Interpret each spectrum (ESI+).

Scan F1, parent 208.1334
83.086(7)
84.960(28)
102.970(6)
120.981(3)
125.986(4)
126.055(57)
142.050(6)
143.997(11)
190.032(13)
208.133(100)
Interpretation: Ion formula probably C12H18NO2+. Observed at 3.1 min.
Fragment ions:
  83.086 = C6H11+
  126.055 = C6H8NO2+ (loss of C6H10)
  208.133 = C12H18NO2+ (precursor)

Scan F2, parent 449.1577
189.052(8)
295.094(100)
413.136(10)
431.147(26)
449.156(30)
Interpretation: Ion formula probably C24H26NaO7+. This scan alone may not settle the call. Observed at 3.1 min.
Possible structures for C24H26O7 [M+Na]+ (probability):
  OCc1cccc(COCc2cc(Cc3cccc(CO)c3O)cc(CO)c2O)c1O 25%
  not listed 75%
Fragment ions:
  189.052 = C9H10NaO3+
  295.094 = C16H16NaO4+
  431.147 = C24H24NaO6+ (loss of H2O)
  449.156 = C24H26NaO7+ (precursor)

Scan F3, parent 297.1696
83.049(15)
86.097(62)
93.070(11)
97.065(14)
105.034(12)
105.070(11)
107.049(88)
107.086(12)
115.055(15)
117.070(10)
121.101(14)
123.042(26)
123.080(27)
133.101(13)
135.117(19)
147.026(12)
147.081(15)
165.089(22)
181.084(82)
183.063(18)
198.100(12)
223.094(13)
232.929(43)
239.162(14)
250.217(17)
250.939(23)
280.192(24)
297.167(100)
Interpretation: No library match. No formula scored well. Mass differences fit C6H10O5 to 135.117. Small ions: 135.117 C10H15+, 133.101 C10H13+, 121.101 C9H13+, 117.070 C9H9+, 115.055 C9H7+, 107.086 C8H11+, 105.070 C8H9+, 93.070 C7H9+, 86.097 C5H12N+. Observed at 3.1 min.

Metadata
Sample origin: Marinobacter
MS platform: Q Exactive
Preparation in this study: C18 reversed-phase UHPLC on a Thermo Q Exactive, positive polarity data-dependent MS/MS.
Data set: Bacterial inhibitory zone exp 20190118
Accession: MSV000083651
